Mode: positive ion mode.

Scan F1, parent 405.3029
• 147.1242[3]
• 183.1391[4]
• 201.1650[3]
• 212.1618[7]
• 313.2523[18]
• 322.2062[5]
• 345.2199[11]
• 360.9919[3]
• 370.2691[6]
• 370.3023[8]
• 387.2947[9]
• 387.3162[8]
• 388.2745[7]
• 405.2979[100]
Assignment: Mass differences fit NH3 to 388.2745. By mass alone: 147.1242 C5H15N4O+. No formula scored well. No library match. It comes off at 139 s.

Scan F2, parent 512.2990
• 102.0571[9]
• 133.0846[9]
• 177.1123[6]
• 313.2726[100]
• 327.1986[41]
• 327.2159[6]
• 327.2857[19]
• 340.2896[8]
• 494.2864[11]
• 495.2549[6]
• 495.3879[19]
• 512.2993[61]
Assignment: C23H47NO9P+; most likely C23H46NO9P as [M+H]+. No structure assigned. Class: Glycerophospholipids. It comes off at 82 s.
Peak assignments: 512.2993 = C23H47NO9P+ precursor; 494.2864 = C23H45NO8P+ (H2O lost); 327.2159 = C18H31O5+ (C5H16NO4P lost); 313.2726 = C19H37O3+ (C4H10NO6P lost); 177.1123 = C8H17O4+
Chance of each structure for C23H46NO9P [M+H]+: CCCCCCCCCCCCCCCC(=O)OCC(O)COP(=O)(O)OC(C)C(N)C(=O)O (0.30); CCCCCCCCCCCCCCCC(=O)OCC(O)COP(=O)(O)OCC(N)C(=O)OC (in silico) (0.05); CCCCCCCCCCCCCC(C)C(=O)OCC(O)COP(=O)(O)OC(C)C(N)C(=O)O (0.04); other (0.61)

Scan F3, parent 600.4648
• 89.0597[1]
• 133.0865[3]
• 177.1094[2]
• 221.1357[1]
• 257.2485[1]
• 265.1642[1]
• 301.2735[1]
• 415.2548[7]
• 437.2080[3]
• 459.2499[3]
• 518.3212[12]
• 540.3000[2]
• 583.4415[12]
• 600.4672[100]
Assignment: [M+NH4]+ of C30H62O10; a weak lead is Polidocanol, CCCCCCCCCCCCOCCOCCOCCOCCOCCOCCOCCOCCOCCO or something close to it. Class: Organooxygen compounds. It comes off at 95 s.
Peak assignments: 600.4672 = C30H66NO10+ precursor; 583.4415 = C30H63O10+ (NH3 lost); 415.2548 = C18H39O10+ (C12H27N lost); 301.2735 = C18H37O3+; 265.1642 = C12H25O6+; 257.2485 = C16H33O2+; 133.0865 = C6H13O3+; 89.0597 = C4H9O2+
Chance of each structure for C30H62O10 [M+NH4]+: Polidocanol, CCCCCCCCCCCCOCCOCCOCCOCCOCCOCCOCCOCCOCCO (0.65); CCCCCCCCCCC(C)OCCOCCOCCOCCOCCOCCOCCOCCOCCO (in silico) (0.03); other (0.32)

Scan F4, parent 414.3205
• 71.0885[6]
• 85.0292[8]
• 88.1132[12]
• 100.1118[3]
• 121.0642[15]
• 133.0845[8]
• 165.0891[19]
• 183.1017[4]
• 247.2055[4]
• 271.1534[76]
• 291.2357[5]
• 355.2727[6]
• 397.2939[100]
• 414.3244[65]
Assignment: C23H44NO5+; most likely C23H40O5 as [M+NH4]+. No structure assigned. A better scan would help confirm this. It comes off at 92 s.
Peak assignments: 414.3244 = C23H44NO5+ precursor; 397.2939 = C23H41O5+ (NH3 lost); 271.1534 = C14H23O5+ (C9H21N lost); 183.1017 = C10H15O3+; 121.0642 = C8H9O+; 85.0292 = C4H5O2+
Chance of each structure for C23H40O5 [M+NH4]+: CCCCCCC(C)(C)c1ccc(OCCOCCOCCOCCO)cc1 (0.35); nonoxynol 4, CCCCCCCCCc1ccc(OCCOCCOCCOCCO)cc1 (0.11); CCCCCC(C)(CC)c1ccc(OCCOCCOCCOCCO)cc1 (0.03); other (0.51)

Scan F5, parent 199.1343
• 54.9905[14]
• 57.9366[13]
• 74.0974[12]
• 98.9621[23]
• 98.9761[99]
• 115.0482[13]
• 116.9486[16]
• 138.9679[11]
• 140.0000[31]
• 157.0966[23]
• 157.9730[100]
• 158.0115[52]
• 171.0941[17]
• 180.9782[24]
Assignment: By mass alone: 74.0974 C4H12N+. No formula scored well. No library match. It comes off at 148 s.

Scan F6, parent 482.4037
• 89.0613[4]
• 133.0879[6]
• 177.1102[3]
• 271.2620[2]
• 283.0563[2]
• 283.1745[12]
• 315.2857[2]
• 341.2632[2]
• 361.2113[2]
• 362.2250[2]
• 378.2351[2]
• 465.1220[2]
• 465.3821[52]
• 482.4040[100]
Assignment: Tentative composition C25H56NO7+. A better scan would help confirm this. It comes off at 128 s.

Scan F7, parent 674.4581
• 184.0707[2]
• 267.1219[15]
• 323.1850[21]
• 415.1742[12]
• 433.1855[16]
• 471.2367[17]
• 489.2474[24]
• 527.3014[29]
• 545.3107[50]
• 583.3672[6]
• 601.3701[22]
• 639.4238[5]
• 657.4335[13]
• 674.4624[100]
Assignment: [M+NH4]+ of C39H60O8, probably CC(C)(C)c1cc(CCC(=O)OCC(CO)(CO)COC(=O)CCc2cc(C(C)(C)C)c(O)c(C(C)(C)C)c2)cc(C(C)(C)C)c1O. Class: Benzene and substituted derivatives. It comes off at 154 s.
Peak assignments: 674.4624 = C39H64NO8+ precursor; 657.4335 = C39H61O8+ (NH3 lost); 639.4238 = C39H59O7+ (H2O + NH3 lost); 601.3701 = C35H53O8+ (C4H11N lost); 545.3107 = C31H45O8+ (C8H19N lost); 489.2474 = C27H37O8+ (C12H27N lost); 433.1855 = C23H29O8+; 323.1850 = C18H27O5+; 267.1219 = C14H19O5+
Chance of each structure for C39H60O8 [M+NH4]+: CC(C)(C)c1cc(CCC(=O)OCC(CO)(CO)COC(=O)CCc2cc(C(C)(C)C)c(O)c(C(C)(C)C)c2)cc(C(C)(C)C)c1O (0.71); other (0.29)

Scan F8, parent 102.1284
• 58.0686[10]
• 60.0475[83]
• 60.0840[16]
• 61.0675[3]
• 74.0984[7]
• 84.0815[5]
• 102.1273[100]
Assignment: Tentative composition C6H16N+. It comes off at 91 s.

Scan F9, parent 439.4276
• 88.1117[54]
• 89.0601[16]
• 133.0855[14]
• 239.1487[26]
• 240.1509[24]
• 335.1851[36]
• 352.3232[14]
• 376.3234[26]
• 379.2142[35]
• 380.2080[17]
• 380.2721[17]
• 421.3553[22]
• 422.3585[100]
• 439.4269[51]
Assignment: By mass alone: 89.0601 C4H9O2+, 88.1117 C5H14N+. Commonly read as 89.0601 (polyethylene glycol unit), though other structures fit. No formula scored well. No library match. It comes off at 128 s.

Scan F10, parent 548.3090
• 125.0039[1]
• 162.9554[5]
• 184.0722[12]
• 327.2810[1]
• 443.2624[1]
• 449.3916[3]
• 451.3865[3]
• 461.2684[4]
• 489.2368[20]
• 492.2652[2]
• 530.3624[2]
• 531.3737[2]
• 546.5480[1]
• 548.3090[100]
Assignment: Mass differences fit C3H9N to 489.2368. Tentative formulas, best first: C25H52KNO7P+, score 0.16. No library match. It comes off at 105 s.

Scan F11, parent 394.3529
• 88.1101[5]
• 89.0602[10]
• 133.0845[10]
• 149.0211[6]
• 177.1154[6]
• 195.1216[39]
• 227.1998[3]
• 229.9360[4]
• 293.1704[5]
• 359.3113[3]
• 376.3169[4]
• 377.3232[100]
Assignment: Tentative composition C21H48NO5+. This spectrum alone may not be enough to confirm it. It comes off at 139 s.

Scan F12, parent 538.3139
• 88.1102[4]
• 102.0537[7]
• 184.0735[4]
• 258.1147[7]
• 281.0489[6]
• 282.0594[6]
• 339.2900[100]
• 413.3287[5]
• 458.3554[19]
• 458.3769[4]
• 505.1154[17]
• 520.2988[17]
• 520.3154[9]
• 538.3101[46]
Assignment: Tentative composition C25H49NO9P+. It comes off at 90 s.
Peak assignments: 538.3101 = C25H49NO9P+ precursor; 413.3287 = C24H45O5+ (CH4NO4P lost); 339.2900 = C21H39O3+ (C4H10NO6P lost); 184.0735 = C5H15NO4P+

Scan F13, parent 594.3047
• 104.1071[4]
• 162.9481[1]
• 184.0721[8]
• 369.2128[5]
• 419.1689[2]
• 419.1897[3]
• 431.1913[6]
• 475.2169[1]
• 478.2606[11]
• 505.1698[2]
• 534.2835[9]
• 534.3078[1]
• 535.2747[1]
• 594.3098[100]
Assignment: Mass differences fit C2H4O2 to 534.2835. By mass alone: 104.1071 C5H14NO+. Commonly read as 104.1071 (choline), though other structures fit. Tentative formulas, best first: C29H49NNaO8S+, score 0.15. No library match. It comes off at 93 s.

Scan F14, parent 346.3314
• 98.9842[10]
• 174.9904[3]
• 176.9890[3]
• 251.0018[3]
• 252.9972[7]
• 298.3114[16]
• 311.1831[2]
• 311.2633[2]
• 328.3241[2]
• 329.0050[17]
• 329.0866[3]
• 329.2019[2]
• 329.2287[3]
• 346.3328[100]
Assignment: Tentative composition C20H44NO3+. It comes off at 109 s.

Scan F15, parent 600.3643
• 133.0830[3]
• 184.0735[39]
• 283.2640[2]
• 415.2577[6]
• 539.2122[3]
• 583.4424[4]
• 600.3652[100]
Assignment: Tentative composition C31H55NO8P+. It comes off at 106 s.
Peak assignments: 600.3652 = C31H55NO8P+ precursor; 283.2640 = C18H35O2+; 184.0735 = C5H15NO4P+

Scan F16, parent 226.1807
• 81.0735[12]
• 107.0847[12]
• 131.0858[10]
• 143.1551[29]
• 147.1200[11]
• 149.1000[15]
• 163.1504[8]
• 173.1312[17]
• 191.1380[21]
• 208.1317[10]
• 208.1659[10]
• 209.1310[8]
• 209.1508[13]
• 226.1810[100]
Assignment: Composition C13H24NO2+; not identified further. A better scan would help confirm this. It comes off at 127 s.

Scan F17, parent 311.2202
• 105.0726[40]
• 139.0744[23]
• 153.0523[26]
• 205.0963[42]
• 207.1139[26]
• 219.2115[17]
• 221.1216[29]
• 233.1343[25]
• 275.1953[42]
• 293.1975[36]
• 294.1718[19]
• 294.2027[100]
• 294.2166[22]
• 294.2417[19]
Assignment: No formula scored well. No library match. It comes off at 91 s.

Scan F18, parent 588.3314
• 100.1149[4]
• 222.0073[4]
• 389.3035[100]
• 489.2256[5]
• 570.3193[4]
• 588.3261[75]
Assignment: Tentative formulas, best first: C29H51NO9P+, score 0.61. If right, neutral C29H50NO9P, [M+H]+. Under C29H51NO9P+: main product ions: 489.2256 C23H38O9P+, 389.3035 C25H41O3+. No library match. It comes off at 90 s.

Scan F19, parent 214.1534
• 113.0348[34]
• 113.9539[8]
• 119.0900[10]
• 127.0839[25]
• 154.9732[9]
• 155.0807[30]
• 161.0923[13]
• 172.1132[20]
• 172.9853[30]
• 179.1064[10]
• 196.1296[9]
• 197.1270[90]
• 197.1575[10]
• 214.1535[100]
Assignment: Tentative composition C10H20N3O2+. This spectrum alone may not be enough to confirm it. It comes off at 81 s.

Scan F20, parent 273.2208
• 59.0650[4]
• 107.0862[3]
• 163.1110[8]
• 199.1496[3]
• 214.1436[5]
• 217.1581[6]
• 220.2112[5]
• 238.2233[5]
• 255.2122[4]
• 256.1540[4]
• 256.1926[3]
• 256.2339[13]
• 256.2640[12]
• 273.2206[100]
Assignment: Tentative composition C19H29O+. It comes off at 130 s.

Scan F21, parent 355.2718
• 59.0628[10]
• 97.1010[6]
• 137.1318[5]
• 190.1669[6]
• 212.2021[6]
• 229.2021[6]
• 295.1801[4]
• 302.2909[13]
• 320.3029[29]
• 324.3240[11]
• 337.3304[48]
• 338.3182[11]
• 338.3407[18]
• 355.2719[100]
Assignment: By mass alone: 137.1318 C10H17+, 97.1010 C7H13+. No formula scored well. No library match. It comes off at 161 s.

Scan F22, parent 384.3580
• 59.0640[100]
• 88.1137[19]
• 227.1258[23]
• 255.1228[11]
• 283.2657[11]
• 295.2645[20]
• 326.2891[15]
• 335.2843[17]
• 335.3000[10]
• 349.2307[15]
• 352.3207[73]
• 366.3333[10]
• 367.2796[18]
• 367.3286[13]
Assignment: No formula scored well. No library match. It comes off at 104 s.

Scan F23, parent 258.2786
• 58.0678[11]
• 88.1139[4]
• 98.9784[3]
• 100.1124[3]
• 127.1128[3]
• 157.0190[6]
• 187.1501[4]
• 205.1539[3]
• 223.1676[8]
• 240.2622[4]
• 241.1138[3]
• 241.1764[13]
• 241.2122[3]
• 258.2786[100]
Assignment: By mass alone: 100.1124 C6H14N+. No formula scored well. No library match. It comes off at 98 s.

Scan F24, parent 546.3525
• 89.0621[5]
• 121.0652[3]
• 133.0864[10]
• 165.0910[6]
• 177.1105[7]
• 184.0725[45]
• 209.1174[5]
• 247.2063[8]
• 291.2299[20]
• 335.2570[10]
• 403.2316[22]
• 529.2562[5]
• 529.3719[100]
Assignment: C28H53NO7P+; most likely C28H52NO7P as [M+H]+. No structure assigned. It comes off at 82 s.

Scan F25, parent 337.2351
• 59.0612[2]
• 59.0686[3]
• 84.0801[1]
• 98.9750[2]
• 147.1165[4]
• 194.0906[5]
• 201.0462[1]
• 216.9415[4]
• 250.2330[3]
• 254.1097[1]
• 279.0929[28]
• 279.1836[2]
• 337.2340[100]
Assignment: Composition C18H34NaO4+; not identified further. Another ion of the same compound would help confirm this. It comes off at 138 s.

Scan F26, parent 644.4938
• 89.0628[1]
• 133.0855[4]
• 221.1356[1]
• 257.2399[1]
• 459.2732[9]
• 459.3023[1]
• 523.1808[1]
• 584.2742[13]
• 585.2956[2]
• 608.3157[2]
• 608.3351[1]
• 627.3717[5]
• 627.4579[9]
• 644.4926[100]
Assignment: Tentative composition C32H70NO11+. This spectrum alone may not be enough to confirm it. It comes off at 101 s.

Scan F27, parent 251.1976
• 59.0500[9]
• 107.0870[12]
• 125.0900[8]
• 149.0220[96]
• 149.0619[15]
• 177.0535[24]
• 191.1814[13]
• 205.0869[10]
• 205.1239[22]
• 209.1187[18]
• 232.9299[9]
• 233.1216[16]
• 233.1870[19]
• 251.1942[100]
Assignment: Mass differences fit H2O to 233.1870. By mass alone: 59.0500 C3H7O+. No formula scored well. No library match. It comes off at 75 s.

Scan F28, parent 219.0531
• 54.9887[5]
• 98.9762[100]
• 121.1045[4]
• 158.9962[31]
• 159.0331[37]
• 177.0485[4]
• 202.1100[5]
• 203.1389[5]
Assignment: Likely metal adduct ion. It comes off at 135 s.

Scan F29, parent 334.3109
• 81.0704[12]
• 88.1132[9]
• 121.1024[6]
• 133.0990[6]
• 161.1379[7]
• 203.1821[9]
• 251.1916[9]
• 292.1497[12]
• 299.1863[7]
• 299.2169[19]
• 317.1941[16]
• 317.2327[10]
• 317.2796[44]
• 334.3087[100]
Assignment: Tentative composition C22H40NO+. It comes off at 101 s.

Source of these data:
Organism or sample type: Homo sapiens
This injection: genotype: ACADM knockdown (shACADM4); material: cultured cells; strain: GSC 8-11
Project: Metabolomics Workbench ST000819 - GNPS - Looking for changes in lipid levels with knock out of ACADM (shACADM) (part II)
